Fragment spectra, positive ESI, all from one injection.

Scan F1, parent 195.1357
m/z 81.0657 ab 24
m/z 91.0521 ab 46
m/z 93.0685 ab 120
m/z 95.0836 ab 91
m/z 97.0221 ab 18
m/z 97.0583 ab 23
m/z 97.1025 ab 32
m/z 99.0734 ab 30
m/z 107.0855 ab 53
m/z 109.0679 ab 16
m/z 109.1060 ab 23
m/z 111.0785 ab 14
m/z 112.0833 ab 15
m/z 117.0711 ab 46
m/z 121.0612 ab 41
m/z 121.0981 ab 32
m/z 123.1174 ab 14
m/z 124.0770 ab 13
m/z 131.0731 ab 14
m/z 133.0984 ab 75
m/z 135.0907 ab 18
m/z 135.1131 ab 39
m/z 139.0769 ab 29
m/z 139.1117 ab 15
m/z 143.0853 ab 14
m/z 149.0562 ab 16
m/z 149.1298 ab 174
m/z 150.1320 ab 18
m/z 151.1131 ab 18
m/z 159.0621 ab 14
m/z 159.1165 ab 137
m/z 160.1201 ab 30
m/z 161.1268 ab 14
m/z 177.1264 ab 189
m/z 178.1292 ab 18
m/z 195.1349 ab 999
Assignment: Mass differences fit H2O to 177.1264, 2 H2O to 159.1165, CH2O2 to 149.1298. Small ions: 123.1174 C9H15+, 97.1025 C7H13+. No formula scored well. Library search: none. Retention time: 5.3 min.

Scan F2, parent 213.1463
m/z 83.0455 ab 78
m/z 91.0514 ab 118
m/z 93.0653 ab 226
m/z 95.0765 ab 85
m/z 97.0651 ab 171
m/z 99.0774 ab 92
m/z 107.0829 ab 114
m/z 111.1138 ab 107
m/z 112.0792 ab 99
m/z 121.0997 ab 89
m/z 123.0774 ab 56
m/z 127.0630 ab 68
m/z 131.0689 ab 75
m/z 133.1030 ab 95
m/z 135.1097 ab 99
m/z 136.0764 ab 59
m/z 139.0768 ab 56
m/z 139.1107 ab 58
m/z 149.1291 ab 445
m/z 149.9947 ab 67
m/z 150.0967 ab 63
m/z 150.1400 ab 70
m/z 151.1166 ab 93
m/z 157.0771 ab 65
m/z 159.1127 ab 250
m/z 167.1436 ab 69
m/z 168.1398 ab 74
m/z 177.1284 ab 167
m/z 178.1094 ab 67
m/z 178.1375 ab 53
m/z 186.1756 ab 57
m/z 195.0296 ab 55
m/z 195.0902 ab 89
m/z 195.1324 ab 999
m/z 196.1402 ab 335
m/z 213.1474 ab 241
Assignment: Ion formula probably C12H21O3+. Retention time: 5.3 min.

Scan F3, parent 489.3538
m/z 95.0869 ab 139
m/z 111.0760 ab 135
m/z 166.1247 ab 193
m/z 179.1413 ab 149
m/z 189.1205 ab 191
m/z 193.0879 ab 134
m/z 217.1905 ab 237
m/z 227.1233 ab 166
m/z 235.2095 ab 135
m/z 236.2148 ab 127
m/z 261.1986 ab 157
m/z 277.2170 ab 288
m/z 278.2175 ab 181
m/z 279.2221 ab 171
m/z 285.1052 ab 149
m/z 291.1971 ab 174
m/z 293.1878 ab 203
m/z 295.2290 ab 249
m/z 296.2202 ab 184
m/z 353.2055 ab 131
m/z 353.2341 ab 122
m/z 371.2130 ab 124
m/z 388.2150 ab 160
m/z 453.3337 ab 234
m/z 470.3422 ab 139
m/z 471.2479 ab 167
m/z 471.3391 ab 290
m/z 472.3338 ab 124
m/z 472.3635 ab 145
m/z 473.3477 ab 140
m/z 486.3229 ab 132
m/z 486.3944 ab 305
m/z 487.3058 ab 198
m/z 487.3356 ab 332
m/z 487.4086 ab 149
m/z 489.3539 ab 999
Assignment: Ion formula probably C30H49O5+. This scan alone may not settle the call. Retention time: 5.3 min.

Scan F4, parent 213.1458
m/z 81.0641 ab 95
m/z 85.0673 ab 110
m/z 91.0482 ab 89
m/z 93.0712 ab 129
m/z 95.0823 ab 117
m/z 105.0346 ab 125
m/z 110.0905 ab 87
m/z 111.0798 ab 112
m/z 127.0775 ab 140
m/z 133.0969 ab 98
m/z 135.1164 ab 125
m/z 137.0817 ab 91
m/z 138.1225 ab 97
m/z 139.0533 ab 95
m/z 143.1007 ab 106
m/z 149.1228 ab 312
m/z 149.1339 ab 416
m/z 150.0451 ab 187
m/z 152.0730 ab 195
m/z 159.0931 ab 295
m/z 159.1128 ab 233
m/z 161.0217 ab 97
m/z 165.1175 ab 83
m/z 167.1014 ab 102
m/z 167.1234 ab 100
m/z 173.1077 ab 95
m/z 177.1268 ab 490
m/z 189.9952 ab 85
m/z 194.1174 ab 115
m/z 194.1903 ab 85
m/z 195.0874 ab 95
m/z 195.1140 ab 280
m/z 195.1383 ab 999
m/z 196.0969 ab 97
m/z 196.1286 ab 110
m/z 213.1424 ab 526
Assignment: Mass differences fit 2 H2O to 177.1268. Ranked ion formulas (unconfirmed): C12H21O3+ (score 0.69, explains 41%). Assuming C12H21O3+: assigned ions: 195.1383 C12H19O2+, 177.1268 C12H17O+, 149.1339 C11H17+, 135.1164 C10H15+, 111.0798 C7H11O+, 105.0346 C7H5O+, 93.0712 C7H9+. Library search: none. Retention time: 5.3 min.

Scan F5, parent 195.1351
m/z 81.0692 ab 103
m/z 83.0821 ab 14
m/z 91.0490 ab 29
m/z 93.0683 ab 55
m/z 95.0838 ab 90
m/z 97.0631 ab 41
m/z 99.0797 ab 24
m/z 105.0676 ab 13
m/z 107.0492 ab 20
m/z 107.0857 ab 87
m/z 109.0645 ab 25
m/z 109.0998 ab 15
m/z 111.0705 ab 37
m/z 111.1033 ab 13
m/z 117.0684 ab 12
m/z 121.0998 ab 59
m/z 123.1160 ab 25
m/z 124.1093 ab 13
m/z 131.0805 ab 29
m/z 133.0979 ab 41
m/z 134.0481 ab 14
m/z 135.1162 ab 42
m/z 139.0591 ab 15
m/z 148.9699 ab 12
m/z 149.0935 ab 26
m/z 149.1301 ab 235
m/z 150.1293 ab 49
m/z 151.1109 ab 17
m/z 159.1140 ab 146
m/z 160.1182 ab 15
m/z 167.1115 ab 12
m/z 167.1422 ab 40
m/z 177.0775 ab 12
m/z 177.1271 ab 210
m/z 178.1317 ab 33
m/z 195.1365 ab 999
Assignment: Ion formula probably C12H19O2+. Retention time: 5.3 min.
Assigned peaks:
81.0692: C6H9+
93.0683: C7H9+
95.0838: C7H11+
97.0631: C6H9O+ (C6H10O lost)
99.0797: C6H11O+ (C6H8O lost)
107.0492: C7H7O+ (C5H12O lost)
107.0857: C8H11+ (C4H8O2 lost)
109.0645: C7H9O+ (C5H10O lost)
109.0998: C8H13+ (C4H6O2 lost)
117.0684: C9H9+ (C3H10O2 lost)
121.0998: C9H13+ (C3H6O2 lost)
123.1160: C9H15+ (C3H4O2 lost)
135.1162: C10H15+ (C2H4O2 lost)
151.1109: C10H15O+ (C2H4O lost)
167.1422: C11H19O+ (CO lost)
177.1271: C12H17O+ (H2O lost)
195.1365: C12H19O2+ (precursor)

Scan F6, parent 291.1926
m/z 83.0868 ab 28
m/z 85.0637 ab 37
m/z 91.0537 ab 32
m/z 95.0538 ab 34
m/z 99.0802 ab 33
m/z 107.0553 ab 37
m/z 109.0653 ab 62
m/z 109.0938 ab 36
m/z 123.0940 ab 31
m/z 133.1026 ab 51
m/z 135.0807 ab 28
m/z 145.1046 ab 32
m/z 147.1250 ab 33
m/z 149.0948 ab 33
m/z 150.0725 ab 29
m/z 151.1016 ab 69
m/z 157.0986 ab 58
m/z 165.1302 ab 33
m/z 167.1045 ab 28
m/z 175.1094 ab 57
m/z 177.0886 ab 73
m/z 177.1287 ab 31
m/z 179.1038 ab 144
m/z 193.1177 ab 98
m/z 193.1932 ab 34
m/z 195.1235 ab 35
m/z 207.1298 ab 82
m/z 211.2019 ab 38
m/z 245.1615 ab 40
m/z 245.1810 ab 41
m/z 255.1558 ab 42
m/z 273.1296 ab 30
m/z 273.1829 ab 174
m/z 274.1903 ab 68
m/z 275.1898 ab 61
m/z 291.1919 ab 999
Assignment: Mass differences fit H2O to 273.1829. Ranked ion formulas (unconfirmed): C13H27N2O5+ (score 0.54, explains 64%). If right, neutral C13H26N2O5, [M+H]+. Assuming C13H27N2O5+: fragments: 273.1829 C13H25N2O4+, 195.1235 C8H19O5+, 193.1177 C7H17N2O4+, 179.1038 C6H15N2O4+, 177.1287 C12H17O+, 177.0886 C6H13N2O4+, 175.1094 C7H15N2O3+, 167.1045 C5H15N2O4+, 157.0986 C7H13N2O2+, 149.0948 C10H13O+, 135.0807 C9H11O+, 133.1026 C10H13+, 109.0653 C7H9O+, 99.0802 C6H11O+, 91.0537 C7H7+, 85.0637 C5H9O+, 83.0868 C6H11+. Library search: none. Retention time: 5.3 min.

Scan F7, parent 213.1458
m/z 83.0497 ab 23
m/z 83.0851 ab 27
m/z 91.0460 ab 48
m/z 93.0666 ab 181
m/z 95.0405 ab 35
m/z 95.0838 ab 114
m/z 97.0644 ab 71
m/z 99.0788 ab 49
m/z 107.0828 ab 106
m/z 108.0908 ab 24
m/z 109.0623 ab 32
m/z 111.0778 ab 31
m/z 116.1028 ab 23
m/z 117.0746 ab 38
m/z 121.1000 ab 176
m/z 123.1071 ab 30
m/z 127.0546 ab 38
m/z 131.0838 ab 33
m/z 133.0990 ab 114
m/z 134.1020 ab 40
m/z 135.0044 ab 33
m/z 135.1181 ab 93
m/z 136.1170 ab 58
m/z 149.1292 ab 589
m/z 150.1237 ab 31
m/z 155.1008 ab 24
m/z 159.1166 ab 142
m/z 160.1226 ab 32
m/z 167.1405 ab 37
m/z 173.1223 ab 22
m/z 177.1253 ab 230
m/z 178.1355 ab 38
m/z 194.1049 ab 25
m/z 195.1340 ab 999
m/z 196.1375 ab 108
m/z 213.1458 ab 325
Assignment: The ion is C12H21O3+. This scan alone may not settle the call. Retention time: 5.3 min.

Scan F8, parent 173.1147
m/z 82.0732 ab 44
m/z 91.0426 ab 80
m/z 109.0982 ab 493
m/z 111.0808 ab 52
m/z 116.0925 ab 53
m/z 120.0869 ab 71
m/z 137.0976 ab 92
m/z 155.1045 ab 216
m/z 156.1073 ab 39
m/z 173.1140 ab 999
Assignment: Mass differences fit H2O to 155.1045, CH2O2 + H2O to 109.0982. No formula scored well. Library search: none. Retention time: 5.3 min.

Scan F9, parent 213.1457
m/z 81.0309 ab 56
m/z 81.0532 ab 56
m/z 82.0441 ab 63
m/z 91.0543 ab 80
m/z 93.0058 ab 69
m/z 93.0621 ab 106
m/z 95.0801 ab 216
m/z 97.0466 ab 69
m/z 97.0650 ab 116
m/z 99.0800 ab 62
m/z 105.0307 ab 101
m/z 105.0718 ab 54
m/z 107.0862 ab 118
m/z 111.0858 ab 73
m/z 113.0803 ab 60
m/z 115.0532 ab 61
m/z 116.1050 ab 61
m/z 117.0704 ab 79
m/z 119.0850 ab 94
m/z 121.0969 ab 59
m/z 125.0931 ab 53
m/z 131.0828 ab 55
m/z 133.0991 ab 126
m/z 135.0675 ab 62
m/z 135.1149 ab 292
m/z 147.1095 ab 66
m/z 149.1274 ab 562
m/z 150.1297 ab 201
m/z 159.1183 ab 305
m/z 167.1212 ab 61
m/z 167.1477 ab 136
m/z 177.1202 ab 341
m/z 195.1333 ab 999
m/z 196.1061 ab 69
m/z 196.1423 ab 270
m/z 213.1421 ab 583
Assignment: Small ions: 149.1274 C6H17N2O2+. No formula scored well. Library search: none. Retention time: 5.4 min.

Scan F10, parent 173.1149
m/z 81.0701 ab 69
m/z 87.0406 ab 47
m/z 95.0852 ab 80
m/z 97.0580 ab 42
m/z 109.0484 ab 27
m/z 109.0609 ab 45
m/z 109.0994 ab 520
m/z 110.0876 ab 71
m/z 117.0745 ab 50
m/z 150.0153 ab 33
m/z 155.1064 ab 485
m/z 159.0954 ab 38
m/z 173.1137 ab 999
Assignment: Mass differences fit CH2O2 + H2O to 109.0994. Ranked ion formulas (unconfirmed): C9H17O3+ (score 0.88, explains 54%). If right, neutral C9H16O3, [M+H]+. Assuming C9H17O3+: fragments: 155.1064 C9H15O2+, 109.0994 C8H13+, 95.0852 C7H11+, 81.0701 C6H9+. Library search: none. Retention time: 5.4 min.

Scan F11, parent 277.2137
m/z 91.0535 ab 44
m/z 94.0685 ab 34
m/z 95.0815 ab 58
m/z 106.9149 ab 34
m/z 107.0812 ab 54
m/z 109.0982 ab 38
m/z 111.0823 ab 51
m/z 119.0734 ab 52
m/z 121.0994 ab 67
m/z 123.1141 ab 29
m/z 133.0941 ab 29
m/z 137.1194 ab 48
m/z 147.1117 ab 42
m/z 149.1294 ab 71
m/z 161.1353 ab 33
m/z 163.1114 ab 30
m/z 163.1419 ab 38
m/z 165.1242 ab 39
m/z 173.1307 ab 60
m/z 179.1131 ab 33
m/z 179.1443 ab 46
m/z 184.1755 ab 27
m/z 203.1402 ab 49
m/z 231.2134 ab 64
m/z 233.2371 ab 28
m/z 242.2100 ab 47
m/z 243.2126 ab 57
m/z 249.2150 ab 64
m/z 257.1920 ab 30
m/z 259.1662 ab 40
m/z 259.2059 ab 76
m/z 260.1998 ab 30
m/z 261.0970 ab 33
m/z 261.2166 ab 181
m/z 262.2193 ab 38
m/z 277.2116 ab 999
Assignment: Mass differences fit H2O to 259.2059. Small ions: 147.1117 C6H15N2O2+, 111.0823 C7H11O+. No formula scored well. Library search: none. Retention time: 5.4 min.

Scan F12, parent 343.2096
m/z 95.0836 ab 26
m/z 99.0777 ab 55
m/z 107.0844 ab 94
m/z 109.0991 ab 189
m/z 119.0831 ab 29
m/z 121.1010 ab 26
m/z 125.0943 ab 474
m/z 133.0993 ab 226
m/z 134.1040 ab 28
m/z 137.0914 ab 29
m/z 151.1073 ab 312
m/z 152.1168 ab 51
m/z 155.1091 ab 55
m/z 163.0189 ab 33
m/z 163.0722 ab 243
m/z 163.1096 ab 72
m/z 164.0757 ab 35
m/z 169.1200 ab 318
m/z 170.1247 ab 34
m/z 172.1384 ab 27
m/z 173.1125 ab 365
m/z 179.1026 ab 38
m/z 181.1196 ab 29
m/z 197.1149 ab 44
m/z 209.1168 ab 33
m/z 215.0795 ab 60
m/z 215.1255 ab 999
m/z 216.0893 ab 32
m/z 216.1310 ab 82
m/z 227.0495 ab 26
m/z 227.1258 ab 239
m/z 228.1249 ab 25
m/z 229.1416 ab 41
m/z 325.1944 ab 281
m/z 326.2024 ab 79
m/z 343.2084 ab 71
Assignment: Ion formula probably C13H31N2O8+. This spectrum alone may not be enough to confirm it. Retention time: 5.4 min.

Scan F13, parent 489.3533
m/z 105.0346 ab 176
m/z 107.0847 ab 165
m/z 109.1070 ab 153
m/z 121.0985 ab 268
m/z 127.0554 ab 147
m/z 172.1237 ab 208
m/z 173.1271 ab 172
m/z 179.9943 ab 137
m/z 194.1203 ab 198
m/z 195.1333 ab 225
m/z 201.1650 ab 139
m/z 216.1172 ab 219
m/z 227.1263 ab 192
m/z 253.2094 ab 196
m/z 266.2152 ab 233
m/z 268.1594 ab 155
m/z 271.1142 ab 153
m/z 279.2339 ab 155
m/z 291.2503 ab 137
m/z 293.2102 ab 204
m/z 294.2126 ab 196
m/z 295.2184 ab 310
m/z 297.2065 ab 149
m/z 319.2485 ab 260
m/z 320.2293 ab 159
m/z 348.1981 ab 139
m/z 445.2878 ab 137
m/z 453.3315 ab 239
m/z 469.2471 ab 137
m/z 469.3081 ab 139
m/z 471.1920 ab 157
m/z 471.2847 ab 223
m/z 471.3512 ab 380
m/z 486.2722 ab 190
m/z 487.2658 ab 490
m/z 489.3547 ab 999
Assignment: The ion is C30H49O5+. This scan alone may not settle the call. Retention time: 5.4 min.

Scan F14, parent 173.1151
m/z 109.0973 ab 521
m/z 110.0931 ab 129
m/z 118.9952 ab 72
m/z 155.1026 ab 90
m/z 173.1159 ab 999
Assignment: The ion is C9H17O3+. This scan alone may not settle the call. Retention time: 5.4 min.

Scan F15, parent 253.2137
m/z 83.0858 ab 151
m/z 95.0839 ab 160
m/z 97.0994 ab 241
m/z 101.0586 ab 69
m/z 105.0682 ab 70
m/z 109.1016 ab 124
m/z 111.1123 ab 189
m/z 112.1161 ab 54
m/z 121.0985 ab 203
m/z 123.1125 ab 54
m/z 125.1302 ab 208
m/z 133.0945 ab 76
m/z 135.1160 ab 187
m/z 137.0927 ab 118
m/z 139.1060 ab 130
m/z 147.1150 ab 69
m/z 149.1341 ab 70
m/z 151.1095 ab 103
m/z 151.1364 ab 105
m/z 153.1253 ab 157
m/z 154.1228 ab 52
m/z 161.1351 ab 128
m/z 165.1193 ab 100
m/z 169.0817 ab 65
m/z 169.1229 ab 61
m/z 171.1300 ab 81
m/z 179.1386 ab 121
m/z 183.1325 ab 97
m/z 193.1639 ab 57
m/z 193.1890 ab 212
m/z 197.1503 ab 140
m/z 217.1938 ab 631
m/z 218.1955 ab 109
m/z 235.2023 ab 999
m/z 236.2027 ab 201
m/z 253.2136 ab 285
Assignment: The ion is C16H29O2+. This scan alone may not settle the call. Retention time: 5.4 min.

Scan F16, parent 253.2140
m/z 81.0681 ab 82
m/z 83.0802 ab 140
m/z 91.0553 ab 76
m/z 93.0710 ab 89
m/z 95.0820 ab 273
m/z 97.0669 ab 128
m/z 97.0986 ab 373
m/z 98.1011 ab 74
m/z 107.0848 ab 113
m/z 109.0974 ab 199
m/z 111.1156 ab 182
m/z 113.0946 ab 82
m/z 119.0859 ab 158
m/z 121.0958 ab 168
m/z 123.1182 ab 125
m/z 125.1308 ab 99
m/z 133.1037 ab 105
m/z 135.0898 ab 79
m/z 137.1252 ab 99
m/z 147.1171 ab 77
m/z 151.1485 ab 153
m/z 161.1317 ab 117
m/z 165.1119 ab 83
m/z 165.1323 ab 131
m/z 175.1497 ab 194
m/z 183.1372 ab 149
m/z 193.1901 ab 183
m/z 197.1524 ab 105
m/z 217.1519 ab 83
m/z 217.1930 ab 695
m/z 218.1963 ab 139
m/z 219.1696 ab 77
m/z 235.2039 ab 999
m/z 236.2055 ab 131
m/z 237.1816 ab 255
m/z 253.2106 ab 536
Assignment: The ion is C16H29O2+. This scan alone may not settle the call. Retention time: 5.5 min.
Assigned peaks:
91.0553: C7H7+
93.0710: C7H9+
107.0848: C8H11+
111.1156: C8H15+
113.0946: C7H13O+
119.0859: C9H11+
123.1182: C9H15+
125.1308: C9H17+
151.1485: C11H19+
175.1497: C13H19+ (C3H10O2 lost)
183.1372: C11H19O2+ (C5H10 lost)
197.1524: C12H21O2+ (C4H8 lost)
217.1930: C16H25+ (2 H2O lost)
235.2039: C16H27O+ (H2O lost)

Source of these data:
Organism or sample type: Homo sapiens
MS platform: maXis
Run details: clinical group: deceased; extract: 80% methanol; method: reverse phase C18, positive ESI, maXis II; material: skin swab; treatment: decomposition of donor body outdoors
Project: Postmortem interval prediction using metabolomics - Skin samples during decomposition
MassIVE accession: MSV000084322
